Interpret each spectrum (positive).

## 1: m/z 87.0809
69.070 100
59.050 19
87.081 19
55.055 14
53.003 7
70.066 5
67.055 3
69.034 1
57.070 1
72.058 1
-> C5H11O+; most likely C5H10O as [M+H]+. No structure assigned. RT = 16.2 min.
Chance of each structure for C5H10O [M+H]+: Pentanal, CCCCC=O: 0.20 | Cyclopentanol, OC1CCCC1: 0.06 | 1-Penten-3-ol, C=CC(O)CC: 0.05 | Tetrahydropyran, C1CCOCC1: 0.05 | something else: 0.64
Peak formulas, by exact mass: 55.055 C4H7+ loss of CH4O | 59.050 C3H7O+ loss of C2H4 | 69.070 C5H9+ loss of H2O | 87.081 C5H11O+ (precursor)

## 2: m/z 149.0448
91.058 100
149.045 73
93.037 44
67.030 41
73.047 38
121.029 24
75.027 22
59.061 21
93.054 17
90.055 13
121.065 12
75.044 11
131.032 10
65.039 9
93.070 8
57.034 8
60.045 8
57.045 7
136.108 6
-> Neutral losses: C2H2O3 to 75.044. Fragments with one fitting formula: 93.054 C3H9O3+, 75.044 C3H7O2+, 67.030 C3H3N2+, 57.045 C2H5N2+, 57.034 C3H5O+. RT = 16.3 min

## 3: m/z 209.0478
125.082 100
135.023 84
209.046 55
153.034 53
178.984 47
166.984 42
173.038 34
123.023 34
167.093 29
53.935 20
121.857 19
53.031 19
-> Reads as siloxane background ion. This scan alone may not settle the call. RT = 16.4 min

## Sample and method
Instrument: Q Exactive HF
Run type: blank
Data set: Native metabolomics with CutA (E.coli) and cell extracts
